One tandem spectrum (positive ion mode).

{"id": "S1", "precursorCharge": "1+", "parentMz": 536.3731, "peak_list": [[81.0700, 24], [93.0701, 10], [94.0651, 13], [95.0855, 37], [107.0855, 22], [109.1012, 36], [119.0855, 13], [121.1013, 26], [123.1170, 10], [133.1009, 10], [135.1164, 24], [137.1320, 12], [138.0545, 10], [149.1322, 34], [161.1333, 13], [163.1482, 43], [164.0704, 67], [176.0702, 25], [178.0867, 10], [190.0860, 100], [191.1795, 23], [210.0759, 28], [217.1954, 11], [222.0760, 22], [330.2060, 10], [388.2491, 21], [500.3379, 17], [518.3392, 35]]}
Candidate ion formulas, none certain: C34H50NO4+ 0.85. Assuming C34H50NO4+: main product ions: 388.2491 C23H34NO4+, 330.2060 C20H28NO3+, 222.0760 C11H12NO4+, 217.1954 C16H25+, 210.0759 C10H12NO4+, 191.1795 C14H23+, 190.0860 C11H12NO2+, 178.0867 C10H12NO2+, 176.0702 C10H10NO2+, 164.0704 C9H10NO2+, 163.1482 C12H19+, 161.1333 C12H17+, 149.1322 C11H17+, 138.0545 C7H8NO2+, 137.1320 C10H17+, 133.1009 C10H13+, 123.1170 C9H15+, 119.0855 C9H11+, 109.1012 C8H13+, 107.0855 C8H11+, 95.0855 C7H11+, 94.0651 C6H8N+, 93.0701 C7H9+, 81.0700 C6H9+. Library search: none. tR 337 s.

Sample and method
Source given for the study: environmental samples
MS platform: Q Exactive
Preparation in this study: Extraction in 7:3 MeOH:water (bulk) or 9:1 ethanol:water (swabs), Oasis HLB SPE, Vanquish UHPLC Kinetex C18, Q Exactive positive-mode DDA.
Method: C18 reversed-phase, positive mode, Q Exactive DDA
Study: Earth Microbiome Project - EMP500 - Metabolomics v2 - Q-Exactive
